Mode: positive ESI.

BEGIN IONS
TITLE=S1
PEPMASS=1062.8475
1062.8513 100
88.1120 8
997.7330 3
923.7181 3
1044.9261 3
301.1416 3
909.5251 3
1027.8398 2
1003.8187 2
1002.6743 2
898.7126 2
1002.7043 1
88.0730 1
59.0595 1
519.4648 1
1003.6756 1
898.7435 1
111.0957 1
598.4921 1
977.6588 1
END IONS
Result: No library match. Formula: undetermined. Fragments with one fitting formula: 88.1120 C5H14N+, 59.0595 C2H7N2+. Retention 9.9 min.

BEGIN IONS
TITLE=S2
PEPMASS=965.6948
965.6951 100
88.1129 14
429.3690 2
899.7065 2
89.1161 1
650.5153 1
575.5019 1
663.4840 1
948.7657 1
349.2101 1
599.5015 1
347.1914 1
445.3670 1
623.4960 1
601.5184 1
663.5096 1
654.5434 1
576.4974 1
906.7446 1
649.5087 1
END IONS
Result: Ion formula probably C61H98KO6+. Another ion of the same compound would help confirm this. Retention 10.1 min.

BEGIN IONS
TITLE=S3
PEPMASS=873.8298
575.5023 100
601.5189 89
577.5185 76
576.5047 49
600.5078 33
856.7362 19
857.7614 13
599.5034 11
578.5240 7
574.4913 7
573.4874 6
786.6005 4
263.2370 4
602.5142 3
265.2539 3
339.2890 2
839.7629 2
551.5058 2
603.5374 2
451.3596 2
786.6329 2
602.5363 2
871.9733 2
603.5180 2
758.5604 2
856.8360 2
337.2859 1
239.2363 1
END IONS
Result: Ion formula probably C57H109O5+. This spectrum alone may not be enough to confirm it. Retention 10.5 min.

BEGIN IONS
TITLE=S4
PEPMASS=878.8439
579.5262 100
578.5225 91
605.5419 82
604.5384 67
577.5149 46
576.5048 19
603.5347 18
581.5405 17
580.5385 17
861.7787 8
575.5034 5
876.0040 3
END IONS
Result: Ion formula probably C56H112NO5+. Retention 10.7 min.

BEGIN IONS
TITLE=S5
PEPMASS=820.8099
820.8077 100 C53H106NO4+ precursor
547.5432 36 C37H71O2+
549.5652 21
521.5277 18 C35H69O2+
743.6290 11
519.5134 11 C35H67O2+
549.5442 11
535.5475 10 C36H71O2+
785.6781 10
575.5706 9
561.5500 7
743.5967 6
803.6395 5
762.5891 5
533.5126 5
803.6823 4
184.0713 4
803.7197 4
803.7877 4 C53H103O4+ (NH3 lost)
561.5685 4
473.3269 3
803.7540 3
577.6026 3
803.8425 2
575.5984 2
563.5850 2
549.4872 2
533.5452 2
END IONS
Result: Ion formula probably C53H106NO4+. Likely class: Fatty Acyls. (p = 0.79). Retention 11.4 min.

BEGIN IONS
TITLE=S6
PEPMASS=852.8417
579.5660 100 C38H75O3+
565.5501 81
593.5836 61 C39H77O3+
551.5394 51 C36H71O3+
835.8098 26 C54H107O5+ (NH3 lost)
537.5146 11
817.6550 4
801.6432 3
787.5969 2
607.6017 2
817.6984 2
369.3495 2
537.4767 2
811.6005 2
751.5747 1
835.6851 1
801.6128 1
819.6424 1
850.0451 1
END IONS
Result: Ion C54H110NO5+, likely [M+NH4]+ of C54H106O5; structure open. (p = 0.80). Retention 11.4 min.

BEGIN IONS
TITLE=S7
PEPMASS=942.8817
925.8522 100 C61H113O5+ (NH3 lost)
369.3493 84 C27H45+
645.6128 74 C43H81O3+
593.5827 71 C39H77O3+
647.6332 51 C43H83O3+
643.5983 34 C43H79O3+
641.5871 34 C43H77O3+
669.6117 33
619.5945 21
599.4993 16
627.5286 13
621.6094 12
655.5601 12
841.7950 7 C56H105O4+
621.6328 6 C45H81+
939.8523 5
557.4579 4
601.5244 4
882.5851 4
615.5671 4
END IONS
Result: Ion formula probably C61H116NO5+. Another ion of the same compound would help confirm this. (p = 0.85). Retention 11.4 min.

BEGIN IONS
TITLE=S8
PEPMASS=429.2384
429.2403 100 C24H33N2O5+ precursor
165.0919 47 C10H13O2+
383.3409 7
163.1130 7
191.1099 6
205.1164 6
177.0897 5 C11H13O2+
102.1285 5 C6H16N+
368.9502 4
289.2084 4
411.3766 4
376.9198 3
401.3260 3
331.2673 3
411.3593 3
137.0947 3
88.1122 3 C5H14N+
128.9520 3
303.2274 3
109.1002 2 C8H13+
175.1138 2
201.1199 2
345.2777 2
177.1260 2 C12H17O+
369.3570 2
149.0903 2
317.2420 2
219.1380 2
END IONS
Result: Ion formula probably C24H33N2O5+. (p = 0.52). Retention 11.8 min.

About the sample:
Source: Mus musculus
Study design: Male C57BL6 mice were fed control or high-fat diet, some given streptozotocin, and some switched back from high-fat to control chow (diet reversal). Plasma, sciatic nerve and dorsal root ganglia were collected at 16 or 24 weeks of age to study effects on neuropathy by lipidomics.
Strain: C57BL/6
Time: 16 weeks of age
Material: plasma
Treatment: high-fat diet plus streptozotocin
Title: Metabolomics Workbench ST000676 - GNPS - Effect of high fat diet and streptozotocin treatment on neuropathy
